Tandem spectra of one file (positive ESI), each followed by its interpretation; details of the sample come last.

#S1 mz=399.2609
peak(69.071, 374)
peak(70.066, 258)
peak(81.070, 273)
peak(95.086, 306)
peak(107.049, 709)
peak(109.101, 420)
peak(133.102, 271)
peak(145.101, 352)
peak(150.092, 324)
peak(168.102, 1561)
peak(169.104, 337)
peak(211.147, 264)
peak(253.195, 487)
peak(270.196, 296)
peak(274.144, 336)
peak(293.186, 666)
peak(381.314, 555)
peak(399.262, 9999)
Ion C22H36N2NaO3+, likely [M+Na]+ of C22H36N2O3; structure open. Another ion of the same compound would help confirm this. Estimated probability 0.85. It comes off at 4.3 min.
Annotated peaks: 399.262 precursor; 293.186 C16H25N2O3+; 274.144 C16H20NO3+; 270.196 C17H27NaO+•; 253.195 C19H25+; 211.147 C16H19+; 168.102 C9H14NO2+; 150.092 C9H12NO+; 145.101 C11H13+; 133.102 C10H13+; 109.101 C8H13+; 107.049 C7H7O+; 95.086 C7H11+; 81.070 C6H9+; 70.066 C4H8N+; 69.071 C5H9+

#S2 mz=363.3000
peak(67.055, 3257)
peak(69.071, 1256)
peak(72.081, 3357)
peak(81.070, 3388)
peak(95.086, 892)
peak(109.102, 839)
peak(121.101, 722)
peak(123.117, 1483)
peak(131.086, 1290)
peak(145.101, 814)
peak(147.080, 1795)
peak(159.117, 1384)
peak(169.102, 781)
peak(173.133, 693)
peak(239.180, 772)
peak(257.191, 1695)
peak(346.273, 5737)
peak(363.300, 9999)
Ion C22H39N2O2+, likely [M+H]+ of C22H38N2O2; structure open. Estimated probability 0.76. It comes off at 4.4 min.
Annotated peaks: 363.300 precursor; 173.133 C13H17+; 169.102 C13H13+; 159.117 C12H15+; 147.080 C10H11O+; 145.101 C11H13+; 131.086 C10H11+; 123.117 C9H15+; 121.101 C9H13+; 109.102 C8H13+; 95.086 C7H11+; 81.070 C6H9+; 72.081 C4H10N+; 69.071 C5H9+; 67.055 C5H7+

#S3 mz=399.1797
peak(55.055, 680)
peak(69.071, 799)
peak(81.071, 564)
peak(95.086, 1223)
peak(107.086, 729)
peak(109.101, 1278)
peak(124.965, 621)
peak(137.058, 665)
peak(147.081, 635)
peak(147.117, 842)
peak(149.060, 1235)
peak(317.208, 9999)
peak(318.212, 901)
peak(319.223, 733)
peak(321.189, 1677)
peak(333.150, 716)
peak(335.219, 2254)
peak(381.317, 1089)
Tentative composition C16H27N6O4S+. Another ion of the same compound would help confirm this. Estimated probability 0.56. It comes off at 4.4 min.
Annotated peaks: 335.219 C16H27N6O2+ loss of O2S; 333.150 C15H21N6OS+ loss of CH6O3; 319.223 C16H27N6O+ loss of SO3; 317.208 C16H25N6O+ loss of H2O3S; 147.117 C11H15+; 147.081 C10H11O+; 109.101 C8H13+; 107.086 C8H11+; 95.086 C7H11+; 81.071 C6H9+; 69.071 C5H9+; 55.055 C4H7+

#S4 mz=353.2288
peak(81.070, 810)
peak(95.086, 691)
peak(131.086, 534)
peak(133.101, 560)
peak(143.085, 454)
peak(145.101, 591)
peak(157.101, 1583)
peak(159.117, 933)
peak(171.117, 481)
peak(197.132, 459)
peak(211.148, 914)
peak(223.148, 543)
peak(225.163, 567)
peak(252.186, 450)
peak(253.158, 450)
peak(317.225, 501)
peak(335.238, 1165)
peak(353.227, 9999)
Fragments with one fitting formula: 171.117 C13H15+, 159.117 C12H15+, 157.101 C12H13+, 145.101 C11H13+, 133.101 C10H13+, 131.086 C10H11+, 95.086 C7H11+, 81.070 C6H9+. It comes off at 4.4 min.

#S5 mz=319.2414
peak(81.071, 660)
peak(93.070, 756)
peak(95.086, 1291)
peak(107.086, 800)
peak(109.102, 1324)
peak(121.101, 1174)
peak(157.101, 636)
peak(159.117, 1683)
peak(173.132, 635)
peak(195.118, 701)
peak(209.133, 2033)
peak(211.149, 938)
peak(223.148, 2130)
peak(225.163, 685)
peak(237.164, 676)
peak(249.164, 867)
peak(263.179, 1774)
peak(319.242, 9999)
Tentative composition C24H31+. Estimated probability 0.77. It comes off at 4.5 min.
Annotated peaks: 319.242 precursor; 263.179 C20H23+ loss of C4H8; 249.164 C19H21+ loss of C5H10; 237.164 C18H21+ loss of C6H10; 223.148 C17H19+ loss of C7H12; 211.149 C16H19+; 209.133 C16H17+; 195.118 C15H15+; 173.132 C13H17+; 159.117 C12H15+; 157.101 C12H13+; 121.101 C9H13+; 109.102 C8H13+; 107.086 C8H11+; 95.086 C7H11+; 93.070 C7H9+; 81.071 C6H9+

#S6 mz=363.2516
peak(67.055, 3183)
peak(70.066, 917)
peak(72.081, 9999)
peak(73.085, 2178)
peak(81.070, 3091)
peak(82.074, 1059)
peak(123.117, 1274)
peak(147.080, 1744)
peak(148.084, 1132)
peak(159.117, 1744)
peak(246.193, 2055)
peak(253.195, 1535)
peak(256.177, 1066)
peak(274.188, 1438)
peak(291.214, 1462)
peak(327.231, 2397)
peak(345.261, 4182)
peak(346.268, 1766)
Tentative composition C22H35O4+. Some main peaks are unassigned, so the spectrum may be mixed. It comes off at 4.6 min.

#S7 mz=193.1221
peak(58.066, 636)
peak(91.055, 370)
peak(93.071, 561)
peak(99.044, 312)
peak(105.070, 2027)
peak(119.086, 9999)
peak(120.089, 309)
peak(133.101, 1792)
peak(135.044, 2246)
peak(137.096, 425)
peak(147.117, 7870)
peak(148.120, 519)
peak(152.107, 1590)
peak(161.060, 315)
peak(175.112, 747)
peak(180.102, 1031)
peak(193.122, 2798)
Ion C12H17O2+, likely [M+H]+ of C12H16O2; structure open. Estimated probability 0.89. It comes off at 4.6 min.
Annotated peaks: 193.122 precursor; 175.112 C12H15O+ loss of H2O; 147.117 C11H15+ loss of CH2O2; 137.096 C9H13O+ loss of C3H4O; 135.044 C8H7O2+ loss of C4H10; 133.101 C10H13+ loss of C2H4O2; 119.086 C9H11+ loss of C3H6O2; 105.070 C8H9+ loss of C4H8O2; 93.071 C7H9+

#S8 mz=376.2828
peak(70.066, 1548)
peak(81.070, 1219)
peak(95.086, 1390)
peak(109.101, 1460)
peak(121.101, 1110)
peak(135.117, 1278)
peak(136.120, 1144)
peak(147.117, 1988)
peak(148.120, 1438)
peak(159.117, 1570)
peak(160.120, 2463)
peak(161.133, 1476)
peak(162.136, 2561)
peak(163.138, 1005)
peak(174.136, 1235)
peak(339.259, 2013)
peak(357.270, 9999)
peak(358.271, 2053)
Tentative composition C23H38NO3+. It comes off at 4.6 min.

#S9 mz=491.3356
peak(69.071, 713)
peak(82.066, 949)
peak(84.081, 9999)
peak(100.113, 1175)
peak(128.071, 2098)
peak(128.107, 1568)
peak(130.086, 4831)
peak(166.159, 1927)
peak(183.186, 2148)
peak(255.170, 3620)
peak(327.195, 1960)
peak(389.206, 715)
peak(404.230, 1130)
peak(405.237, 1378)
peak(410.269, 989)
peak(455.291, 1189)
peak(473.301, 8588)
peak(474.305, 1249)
Fragments with one fitting formula: 166.159 C11H20N+, 130.086 C6H12NO2+, 128.107 C7H14NO+, 128.071 C6H10NO2+, 100.113 C6H14N+, 84.081 C5H10N+, 82.066 C5H8N+, 69.071 C5H9+. Possible markers: 84.081 (lysine or pipecolate immonium). It comes off at 4.6 min.

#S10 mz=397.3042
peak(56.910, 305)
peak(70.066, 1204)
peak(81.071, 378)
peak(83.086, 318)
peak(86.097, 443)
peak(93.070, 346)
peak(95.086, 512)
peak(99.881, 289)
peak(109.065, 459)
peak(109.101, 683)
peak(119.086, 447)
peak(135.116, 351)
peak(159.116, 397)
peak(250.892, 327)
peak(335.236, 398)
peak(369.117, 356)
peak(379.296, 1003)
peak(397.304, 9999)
Tentative composition C22H41N2O4+. This scan alone may not settle the call. Estimated probability 0.85. It comes off at 4.7 min.
Annotated peaks: 397.304 precursor; 379.296 C22H39N2O3+ loss of H2O; 159.116 C12H15+; 119.086 C9H11+; 109.101 C8H13+; 109.065 C7H9O+; 95.086 C7H11+; 93.070 C7H9+; 86.097 C5H12N+; 83.086 C6H11+; 81.071 C6H9+; 70.066 C4H8N+

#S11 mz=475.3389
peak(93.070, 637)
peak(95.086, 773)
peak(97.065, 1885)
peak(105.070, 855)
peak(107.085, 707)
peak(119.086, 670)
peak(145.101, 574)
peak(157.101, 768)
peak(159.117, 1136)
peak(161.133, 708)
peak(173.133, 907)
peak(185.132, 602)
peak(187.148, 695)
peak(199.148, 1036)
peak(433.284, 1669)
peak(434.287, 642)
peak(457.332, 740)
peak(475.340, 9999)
Fragments with one fitting formula: 173.133 C13H17+, 161.133 C12H17+, 159.117 C12H15+, 157.101 C12H13+, 145.101 C11H13+, 119.086 C9H11+, 107.085 C8H11+, 105.070 C8H9+, 97.065 C6H9O+, 95.086 C7H11+, 93.070 C7H9+. It comes off at 4.7 min.

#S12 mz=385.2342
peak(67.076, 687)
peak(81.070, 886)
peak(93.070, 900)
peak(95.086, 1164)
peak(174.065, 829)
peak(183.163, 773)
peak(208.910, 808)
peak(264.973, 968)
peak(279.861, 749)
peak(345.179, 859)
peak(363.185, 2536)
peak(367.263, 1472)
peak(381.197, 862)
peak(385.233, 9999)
Tentative composition C22H34NaO4+. This scan alone may not settle the call. It comes off at 4.7 min.

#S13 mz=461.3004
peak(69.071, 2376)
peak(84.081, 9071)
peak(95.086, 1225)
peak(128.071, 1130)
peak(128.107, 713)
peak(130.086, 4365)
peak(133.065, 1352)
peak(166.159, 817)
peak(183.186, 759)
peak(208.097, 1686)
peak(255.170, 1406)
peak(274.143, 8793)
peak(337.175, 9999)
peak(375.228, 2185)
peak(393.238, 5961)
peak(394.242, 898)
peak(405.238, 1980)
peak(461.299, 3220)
Ion C26H41N2O5+, likely [M+H]+ of C26H40N2O5; structure open. Estimated probability 0.88. It comes off at 4.7 min.
Annotated peaks: 461.299 precursor; 405.238 C22H33N2O5+ loss of C4H8; 393.238 C21H33N2O5+ loss of C5H8; 375.228 C21H31N2O4+ loss of C5H10O; 337.175 C17H25N2O5+; 274.143 C16H20NO3+; 255.170 C13H23N2O3+; 208.097 C11H14NO3+; 183.186 C11H23N2+; 166.159 C11H20N+; 133.065 C9H9O+; 130.086 C6H12NO2+; 128.107 C7H14NO+; 128.071 C6H10NO2+; 95.086 C7H11+; 84.081 C5H10N+; 69.071 C5H9+

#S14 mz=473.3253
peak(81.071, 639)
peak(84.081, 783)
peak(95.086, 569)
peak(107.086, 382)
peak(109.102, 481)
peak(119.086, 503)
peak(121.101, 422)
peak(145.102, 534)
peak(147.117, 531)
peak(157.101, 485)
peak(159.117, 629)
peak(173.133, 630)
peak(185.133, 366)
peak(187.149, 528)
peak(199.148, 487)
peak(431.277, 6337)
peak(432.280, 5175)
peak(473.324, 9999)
Fragments with one fitting formula: 173.133 C13H17+, 159.117 C12H15+, 147.117 C11H15+, 145.102 C11H13+, 121.101 C9H13+, 119.086 C9H11+, 109.102 C8H13+, 107.086 C8H11+, 95.086 C7H11+, 84.081 C5H10N+. It comes off at 4.7 min.

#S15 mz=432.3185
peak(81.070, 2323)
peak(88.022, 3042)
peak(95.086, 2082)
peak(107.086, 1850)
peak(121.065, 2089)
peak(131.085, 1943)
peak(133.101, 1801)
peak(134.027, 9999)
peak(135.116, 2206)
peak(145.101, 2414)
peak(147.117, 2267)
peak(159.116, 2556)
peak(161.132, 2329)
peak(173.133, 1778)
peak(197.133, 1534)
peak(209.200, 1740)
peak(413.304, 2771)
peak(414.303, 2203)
Tentative composition C27H43O4+. What was isolated is the M+1 isotope of that ion. Estimated probability 0.80. It comes off at 4.8 min.

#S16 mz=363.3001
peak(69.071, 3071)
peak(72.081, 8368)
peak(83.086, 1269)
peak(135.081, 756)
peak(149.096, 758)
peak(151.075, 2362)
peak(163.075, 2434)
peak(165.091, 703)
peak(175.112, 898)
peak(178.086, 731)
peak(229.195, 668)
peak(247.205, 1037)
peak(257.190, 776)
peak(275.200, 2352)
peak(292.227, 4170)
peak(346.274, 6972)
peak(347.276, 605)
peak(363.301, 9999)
Ion C22H39N2O2+, likely [M+H]+ of C22H38N2O2; structure open. Estimated probability 0.81. It comes off at 4.9 min.
Annotated peaks: 363.301 precursor; 346.274 C22H36NO2+ loss of NH3; 292.227 C18H30NO2+ loss of C4H9N; 275.200 C18H27O2+ loss of C4H12N2; 247.205 C17H27O+; 229.195 C17H25+; 178.086 C10H12NO2+; 175.112 C12H15O+; 165.091 C10H13O2+; 163.075 C10H11O2+; 151.075 C9H11O2+; 149.096 C10H13O+; 135.081 C9H11O+; 83.086 C6H11+; 72.081 C4H10N+; 69.071 C5H9+

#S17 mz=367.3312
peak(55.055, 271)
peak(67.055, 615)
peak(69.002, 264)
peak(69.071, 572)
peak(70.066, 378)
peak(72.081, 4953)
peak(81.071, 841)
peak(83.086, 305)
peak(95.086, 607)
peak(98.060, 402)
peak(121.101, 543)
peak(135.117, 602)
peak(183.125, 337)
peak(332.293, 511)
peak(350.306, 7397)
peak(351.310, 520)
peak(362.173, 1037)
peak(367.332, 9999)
A weak lead: FA 18:2;O amide of putrescine, C22H42N2O2, [M+H]+. Estimated probability 0.70. It comes off at 4.9 min.
Annotated peaks: 367.332 precursor; 350.306 C22H40NO2+ loss of NH3; 135.117 C10H15+; 121.101 C9H13+; 98.060 C5H8NO+; 95.086 C7H11+; 83.086 C6H11+; 81.071 C6H9+; 72.081 C4H10N+; 70.066 C4H8N+; 69.071 C5H9+; 67.055 C5H7+

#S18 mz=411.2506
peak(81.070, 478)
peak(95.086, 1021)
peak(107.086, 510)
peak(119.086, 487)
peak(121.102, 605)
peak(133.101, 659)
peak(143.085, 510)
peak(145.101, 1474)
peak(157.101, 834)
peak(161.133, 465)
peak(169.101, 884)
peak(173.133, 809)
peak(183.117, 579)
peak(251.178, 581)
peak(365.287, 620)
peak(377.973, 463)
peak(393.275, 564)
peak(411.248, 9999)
Candidate ion formulas, none certain: C19H40O7P+ 0.19. Fragments with one fitting formula: 173.133 C13H17+, 169.101 C13H13+, 161.133 C12H17+, 157.101 C12H13+, 145.101 C11H13+, 143.085 C11H11+, 133.101 C10H13+, 121.102 C9H13+, 119.086 C9H11+, 107.086 C8H11+, 95.086 C7H11+, 81.070 C6H9+. It comes off at 4.9 min.

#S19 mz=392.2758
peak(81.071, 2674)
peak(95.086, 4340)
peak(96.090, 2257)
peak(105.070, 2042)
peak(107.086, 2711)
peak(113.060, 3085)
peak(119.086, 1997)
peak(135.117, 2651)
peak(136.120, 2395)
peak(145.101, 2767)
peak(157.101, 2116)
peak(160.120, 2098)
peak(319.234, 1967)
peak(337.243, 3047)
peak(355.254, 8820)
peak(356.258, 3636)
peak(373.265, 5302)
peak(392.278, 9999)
Fragments with one fitting formula: 157.101 C12H13+, 145.101 C11H13+, 135.117 C10H15+, 119.086 C9H11+, 113.060 C6H9O2+, 107.086 C8H11+, 105.070 C8H9+, 95.086 C7H11+. It comes off at 4.9 min.

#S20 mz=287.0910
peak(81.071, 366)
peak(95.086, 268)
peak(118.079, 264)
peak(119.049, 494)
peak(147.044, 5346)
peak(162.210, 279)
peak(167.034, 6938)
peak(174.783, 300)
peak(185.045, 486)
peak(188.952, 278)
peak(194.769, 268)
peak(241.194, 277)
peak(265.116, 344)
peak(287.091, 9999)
Likely Sakuranetin, COc1cc(O)c2c(c1)OC(c1ccc(O)cc1)CC2=O (C16H14O5, [M+H]+). Class: Flavonoids. Estimated probability 0.72. It comes off at 5.0 min.
Annotated peaks: 287.091 precursor; 185.045 C8H9O5+; 167.034 C8H7O4+; 147.044 C9H7O2+; 119.049 C8H7O+; 81.071 C6H9+
Candidates for C16H14O5 [M+H]+, with the chance of each: Sakuranetin, COc1cc(O)c2c(c1)OC(c1ccc(O)cc1)CC2=O: 0.72; something else: 0.28

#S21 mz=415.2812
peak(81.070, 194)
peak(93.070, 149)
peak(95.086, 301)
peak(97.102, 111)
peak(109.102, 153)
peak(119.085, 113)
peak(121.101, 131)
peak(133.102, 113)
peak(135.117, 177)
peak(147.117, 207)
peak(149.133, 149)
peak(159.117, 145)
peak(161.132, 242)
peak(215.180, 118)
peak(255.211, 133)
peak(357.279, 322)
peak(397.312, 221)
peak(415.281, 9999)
Likely Deoxycholic acid, CC(CCC(=O)O)C1CCC2C3CCC4CC(O)CCC4(C)C3CC(O)C12C or a close isomer (C24H40O4, [M+Na]+). Class: Steroids and steroid derivatives. Estimated probability 0.79. It comes off at 5.1 min.
Annotated peaks: 415.281 precursor; 357.279 C24H37O2+ loss of H3NaO2; 255.211 C19H27+; 215.180 C16H23+; 161.132 C12H17+; 159.117 C12H15+; 149.133 C11H17+; 147.117 C11H15+; 135.117 C10H15+; 133.102 C10H13+; 121.101 C9H13+; 119.085 C9H11+; 109.102 C8H13+; 97.102 C7H13+; 95.086 C7H11+; 93.070 C7H9+; 81.070 C6H9+
Candidates for C24H40O4 [M+Na]+, with the chance of each: Deoxycholic acid, CC(CCC(=O)O)C1CCC2C3CCC4CC(O)CCC4(C)C3CC(O)C12C: 0.11; 1beta,3alpha-Dihydroxy-5beta-cholan-24-oic Acid, CC(CCC(=O)O)C1CCC2C3CCC4CC(O)CC(O)C4(C)C3CCC12C: 0.10; CC(CCC(=O)O)C1CCC2C3CCC4CC(O)CCC4(C)C3C(O)CC12C: 0.09; COC(=O)CC(C)C1CCC2C3C(O)CC4CC(O)CCC4(C)C3CCC12C: 0.06; CC(CCC(=O)O)C1CCC2C3C(CCC12C)C1(C)CCCCC1CC3(O)O: 0.06; something else: 0.58

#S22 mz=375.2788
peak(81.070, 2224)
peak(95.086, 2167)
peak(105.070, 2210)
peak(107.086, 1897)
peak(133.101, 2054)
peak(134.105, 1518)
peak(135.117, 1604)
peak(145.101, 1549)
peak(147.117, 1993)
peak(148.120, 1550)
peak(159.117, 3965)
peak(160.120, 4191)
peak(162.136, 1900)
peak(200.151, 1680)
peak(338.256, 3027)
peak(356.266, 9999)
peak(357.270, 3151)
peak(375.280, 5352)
Fragments with one fitting formula: 159.117 C12H15+, 147.117 C11H15+, 145.101 C11H13+, 135.117 C10H15+, 133.101 C10H13+, 107.086 C8H11+, 105.070 C8H9+, 95.086 C7H11+, 81.070 C6H9+. It comes off at 5.2 min.

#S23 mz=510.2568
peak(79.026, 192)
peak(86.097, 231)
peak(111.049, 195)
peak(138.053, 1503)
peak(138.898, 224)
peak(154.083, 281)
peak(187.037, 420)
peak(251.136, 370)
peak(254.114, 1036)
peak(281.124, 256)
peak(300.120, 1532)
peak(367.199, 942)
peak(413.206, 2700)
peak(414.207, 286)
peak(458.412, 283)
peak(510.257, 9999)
Ion C26H37N3NaO6+, likely [M+Na]+ of C26H37N3O6; structure open. Estimated probability 0.76. It comes off at 5.3 min.
Annotated peaks: 510.257 precursor; 413.206 C21H30N2NaO5+ loss of C5H7NO; 367.199 C20H28N2NaO3+; 254.114 C11H16N3O4+; 251.136 C11H20N2NaO3+; 187.037 C9H8NaO3+; 138.053 C5H9NNaO2+; 86.097 C5H12N+; 79.026 C2H4N2Na+

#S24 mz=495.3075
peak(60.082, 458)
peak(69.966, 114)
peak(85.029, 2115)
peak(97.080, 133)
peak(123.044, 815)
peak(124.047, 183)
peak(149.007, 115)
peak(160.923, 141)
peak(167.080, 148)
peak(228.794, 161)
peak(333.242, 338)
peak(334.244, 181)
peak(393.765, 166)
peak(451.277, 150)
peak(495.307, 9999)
Fragments with one fitting formula: 123.044 C7H7O2+, 85.029 C4H5O2+. Possible markers: 85.029 (the acylcarnitine marker). It comes off at 5.3 min.

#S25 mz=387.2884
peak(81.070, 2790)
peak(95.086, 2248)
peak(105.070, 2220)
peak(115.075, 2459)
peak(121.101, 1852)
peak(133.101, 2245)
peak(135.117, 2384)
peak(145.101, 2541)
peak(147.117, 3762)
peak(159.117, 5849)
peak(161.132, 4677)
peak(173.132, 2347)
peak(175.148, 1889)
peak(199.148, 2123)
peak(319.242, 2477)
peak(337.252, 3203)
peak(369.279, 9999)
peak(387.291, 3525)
Likely COC(=O)CCC(C)C1CCC2C3C(O)C(O)C4CC(O)CCC4(C)C3CCC12C or a close isomer (C25H42O5, [M+H-2H2O]+). Class: Steroids and steroid derivatives. Estimated probability 0.84. It comes off at 5.3 min.
Annotated peaks: 387.291 precursor; 369.279 C25H37O2+ loss of H2O; 319.242 C24H31+ loss of CH8O3; 199.148 C15H19+; 175.148 C13H19+; 173.132 C13H17+; 161.132 C12H17+; 159.117 C12H15+; 147.117 C11H15+; 145.101 C11H13+; 135.117 C10H15+; 133.101 C10H13+; 121.101 C9H13+; 115.075 C6H11O2+; 105.070 C8H9+; 95.086 C7H11+; 81.070 C6H9+
Candidates, with the chance of each: COC(=O)CCC(C)C1CCC2C3C(O)C(O)C4CC(O)CCC4(C)C3CCC12C as [M+H-2H2O]+: 0.15; COC(=O)CCC(C)C1CCC2C3C(O)CC4(O)CC(O)CCC4(C)C3CCC12C as [M+H-2H2O]+: 0.08; COC(=O)CCC(C)C1CCC2C3CC(=O)C4CC(O)CCC4(C)C3CCC12C as [M+H-H2O]+: 0.04; something else: 0.73

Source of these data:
Organism or sample type: Rattus norvegicus
Acquired on: Q Exactive
Preparation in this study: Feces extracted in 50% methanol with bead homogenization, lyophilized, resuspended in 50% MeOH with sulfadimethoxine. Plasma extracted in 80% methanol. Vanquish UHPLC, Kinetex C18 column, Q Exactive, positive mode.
Latitude and longitude as deposited: 42.06 N, 87.67 W
Strain: Sprague Dawley
Method: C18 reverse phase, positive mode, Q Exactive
Treatment: control diet
Material: feces
Time: time point 1
Extract: methanol-water methanol-water (1:1)
Title: ONR Primary - Stool and Plasma
